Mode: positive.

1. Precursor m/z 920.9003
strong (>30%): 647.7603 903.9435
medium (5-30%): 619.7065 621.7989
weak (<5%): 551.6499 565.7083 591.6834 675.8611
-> Tentative composition C59H118NO5+. RT 74.1 min.

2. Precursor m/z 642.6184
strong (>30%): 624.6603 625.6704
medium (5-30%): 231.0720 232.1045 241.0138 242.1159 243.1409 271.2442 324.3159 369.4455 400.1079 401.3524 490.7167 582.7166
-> Tentative composition C43H80NO2+. This scan alone may not settle the call. RT 73.5 min.

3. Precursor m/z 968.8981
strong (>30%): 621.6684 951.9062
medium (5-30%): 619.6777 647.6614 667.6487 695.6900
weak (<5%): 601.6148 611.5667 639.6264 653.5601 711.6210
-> Tentative composition C63H118NO5+. This scan alone may not settle the call. RT 73.4 min.

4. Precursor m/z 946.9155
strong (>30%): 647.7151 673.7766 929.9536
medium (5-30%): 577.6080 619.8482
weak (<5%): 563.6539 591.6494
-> Tentative composition C61H120NO5+. This scan alone may not settle the call. RT 73.9 min.

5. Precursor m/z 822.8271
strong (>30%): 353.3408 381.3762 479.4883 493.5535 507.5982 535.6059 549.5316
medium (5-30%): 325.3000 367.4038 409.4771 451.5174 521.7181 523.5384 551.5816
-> Tentative composition C53H108NO4+. This scan alone may not settle the call. RT 74.1 min.

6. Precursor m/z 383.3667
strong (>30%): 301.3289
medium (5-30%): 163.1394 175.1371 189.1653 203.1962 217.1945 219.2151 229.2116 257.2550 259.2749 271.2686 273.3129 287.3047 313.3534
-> The ion is C28H47+. This scan alone may not settle the call. Some main peaks are unassigned, so the spectrum may be mixed. RT 73.6 min.

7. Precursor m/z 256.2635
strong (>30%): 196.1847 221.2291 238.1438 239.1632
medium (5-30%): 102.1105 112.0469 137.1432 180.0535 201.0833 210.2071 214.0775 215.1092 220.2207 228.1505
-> Tentative composition C16H34NO+. RT 74.5 min.

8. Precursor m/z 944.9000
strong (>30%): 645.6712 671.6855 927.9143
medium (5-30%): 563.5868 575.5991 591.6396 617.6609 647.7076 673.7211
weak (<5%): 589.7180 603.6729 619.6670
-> Tentative composition C61H118NO5+. This scan alone may not settle the call. RT 73.5 min.

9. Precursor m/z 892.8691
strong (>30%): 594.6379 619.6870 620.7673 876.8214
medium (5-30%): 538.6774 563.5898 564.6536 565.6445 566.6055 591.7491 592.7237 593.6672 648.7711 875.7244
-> Tentative composition C57H114NO5+. RT 73.5 min.

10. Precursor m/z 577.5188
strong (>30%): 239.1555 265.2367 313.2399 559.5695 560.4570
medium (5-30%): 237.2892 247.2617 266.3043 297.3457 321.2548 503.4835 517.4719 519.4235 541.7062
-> The ion is C37H69O4+. This scan alone may not settle the call. RT 74.3 min.

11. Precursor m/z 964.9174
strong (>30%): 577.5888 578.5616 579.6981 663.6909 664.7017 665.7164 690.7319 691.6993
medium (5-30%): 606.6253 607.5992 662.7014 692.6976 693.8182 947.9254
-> Tentative composition C61H120NO6+. The selected precursor is its M+2 isotope peak. RT 73.9 min.

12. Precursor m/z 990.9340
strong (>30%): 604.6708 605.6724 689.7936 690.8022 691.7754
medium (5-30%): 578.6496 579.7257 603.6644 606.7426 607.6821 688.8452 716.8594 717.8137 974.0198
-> Tentative composition C63H122NO6+. The selected precursor is its M+2 isotope peak. RT 73.7 min.

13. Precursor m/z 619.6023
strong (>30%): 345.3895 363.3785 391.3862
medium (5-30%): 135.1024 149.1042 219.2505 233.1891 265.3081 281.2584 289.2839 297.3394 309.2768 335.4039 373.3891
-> Fragments with one fitting formula: 135.1024 C6H15O3+. No confident formula. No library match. RT 73.5 min.

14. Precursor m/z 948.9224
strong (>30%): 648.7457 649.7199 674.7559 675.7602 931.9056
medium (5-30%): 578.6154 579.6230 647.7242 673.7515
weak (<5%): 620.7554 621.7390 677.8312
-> Tentative composition C61H120NO5+. The selected precursor is its M+2 isotope peak. RT 74.1 min.

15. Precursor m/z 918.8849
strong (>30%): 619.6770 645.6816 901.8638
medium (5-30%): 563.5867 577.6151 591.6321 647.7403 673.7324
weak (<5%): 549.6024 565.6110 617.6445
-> Tentative composition C59H116NO5+. This scan alone may not settle the call. RT 73.5 min.
Assigned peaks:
- m/z 619.6770 C43H87O+

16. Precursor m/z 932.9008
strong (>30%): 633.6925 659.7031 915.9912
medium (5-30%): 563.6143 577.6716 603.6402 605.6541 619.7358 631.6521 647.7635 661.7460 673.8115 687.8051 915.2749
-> Tentative composition C60H118NO5+. This scan alone may not settle the call. RT 73.8 min.

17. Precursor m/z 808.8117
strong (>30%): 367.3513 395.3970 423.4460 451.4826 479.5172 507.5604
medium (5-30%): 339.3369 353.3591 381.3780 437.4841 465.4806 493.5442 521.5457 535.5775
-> Tentative composition C52H106NO4+. This scan alone may not settle the call. RT 73.7 min.

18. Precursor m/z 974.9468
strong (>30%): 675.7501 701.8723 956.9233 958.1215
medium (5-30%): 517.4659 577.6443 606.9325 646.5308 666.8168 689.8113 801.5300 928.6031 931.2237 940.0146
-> Tentative composition C63H124NO5+. This scan alone may not settle the call. RT 74.5 min.

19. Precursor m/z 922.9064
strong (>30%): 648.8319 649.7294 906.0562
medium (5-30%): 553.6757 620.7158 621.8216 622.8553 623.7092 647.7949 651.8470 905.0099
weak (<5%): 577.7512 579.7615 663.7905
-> Tentative composition C59H118NO5+. The selected precursor is its M+2 isotope peak. RT 74.1 min.

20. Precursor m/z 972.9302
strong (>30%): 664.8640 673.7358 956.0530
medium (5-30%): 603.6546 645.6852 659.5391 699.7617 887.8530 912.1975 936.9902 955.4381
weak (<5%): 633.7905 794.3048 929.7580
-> Tentative composition C63H122NO5+. This scan alone may not settle the call. RT 74.0 min.

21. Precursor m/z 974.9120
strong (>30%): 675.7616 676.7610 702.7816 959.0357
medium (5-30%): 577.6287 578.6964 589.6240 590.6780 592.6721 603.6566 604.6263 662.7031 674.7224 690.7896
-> Tentative composition C62H120NO6+. RT 73.4 min.

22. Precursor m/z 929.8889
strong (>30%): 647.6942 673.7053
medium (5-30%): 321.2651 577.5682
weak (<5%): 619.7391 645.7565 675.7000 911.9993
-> Tentative composition C61H117O5+. Another ion of the same compound would help confirm this. RT 74.1 min.

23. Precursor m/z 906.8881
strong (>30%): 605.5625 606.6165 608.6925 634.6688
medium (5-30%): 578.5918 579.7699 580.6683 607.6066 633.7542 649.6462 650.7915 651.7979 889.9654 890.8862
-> Tentative composition C58H116NO5+. This scan alone may not settle the call. RT 74.0 min.

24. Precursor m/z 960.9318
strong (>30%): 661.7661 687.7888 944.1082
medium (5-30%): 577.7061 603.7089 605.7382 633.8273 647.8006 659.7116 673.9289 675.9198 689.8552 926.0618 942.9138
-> Tentative composition C62H122NO5+. This scan alone may not settle the call. RT 74.4 min.

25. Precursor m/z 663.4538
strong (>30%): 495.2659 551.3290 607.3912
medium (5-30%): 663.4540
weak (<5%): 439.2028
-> Tentatively Tris(2,4-di-tert-butylphenyl)phosphate, CC(C)(C)c1ccc(OP(=O)(Oc2ccc(C(C)(C)C)cc2C(C)(C)C)Oc2ccc(C(C)(C)C)cc2C(C)(C)C)c(C(C)(C)C)c1 (C42H63O4P, [M+H]+). Likely class: Organic phosphoric acids and derivatives. RT 74.4 min.
Possible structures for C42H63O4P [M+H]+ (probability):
- Tris(2,4-di-tert-butylphenyl)phosphate, CC(C)(C)c1ccc(OP(=O)(Oc2ccc(C(C)(C)C)cc2C(C)(C)C)Oc2ccc(C(C)(C)C)cc2C(C)(C)C)c(C(C)(C)C)c1, p=0.54
- tris(3,5-ditert-butylphenyl) phosphate, CC(C)(C)c1cc(OP(=O)(Oc2cc(C(C)(C)C)cc(C(C)(C)C)c2)Oc2cc(C(C)(C)C)cc(C(C)(C)C)c2)cc(C(C)(C)C)c1, p=0.04
- something else, p=0.42
Assigned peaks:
- m/z 663.4540 C42H64O4P+ (precursor)
- m/z 607.3912 C38H56O4P+ (loss of C4H8)
- m/z 551.3290 C34H48O4P+
- m/z 495.2659 C30H40O4P+
- m/z 439.2028 C26H32O4P+

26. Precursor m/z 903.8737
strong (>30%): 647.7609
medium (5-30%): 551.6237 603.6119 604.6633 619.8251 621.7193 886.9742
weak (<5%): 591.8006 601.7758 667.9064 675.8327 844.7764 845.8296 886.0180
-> Tentative composition C59H115O5+. This scan alone may not settle the call. RT 74.2 min.

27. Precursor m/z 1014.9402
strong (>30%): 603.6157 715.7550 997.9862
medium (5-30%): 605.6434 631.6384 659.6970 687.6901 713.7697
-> The ion is C65H124NO6+. Likely class: Glycerolipids. This scan alone may not settle the call. RT 73.6 min.
Assigned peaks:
- m/z 631.6384 C43H83O2+

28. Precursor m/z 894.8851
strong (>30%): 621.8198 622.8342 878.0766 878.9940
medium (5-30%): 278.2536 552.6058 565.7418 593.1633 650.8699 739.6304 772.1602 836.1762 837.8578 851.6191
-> Tentative composition C57H116NO5+. This scan alone may not settle the call. RT 74.2 min.

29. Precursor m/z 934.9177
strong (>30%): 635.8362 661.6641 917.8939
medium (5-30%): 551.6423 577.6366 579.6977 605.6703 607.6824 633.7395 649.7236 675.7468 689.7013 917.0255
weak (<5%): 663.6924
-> Tentative composition C60H120NO5+. RT 74.4 min.

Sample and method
Sample origin: Homo sapiens
Mass spectrometer: LTQ Orbitrap Velos
Preparation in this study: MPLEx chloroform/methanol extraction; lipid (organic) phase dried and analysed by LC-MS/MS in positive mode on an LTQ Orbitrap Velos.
Material: Calu-3 2B4 cells
Time: 24 hours
Method: lipidomics, positive mode
Treatment: MERS-CoV delta16 mutant infection
Dataset: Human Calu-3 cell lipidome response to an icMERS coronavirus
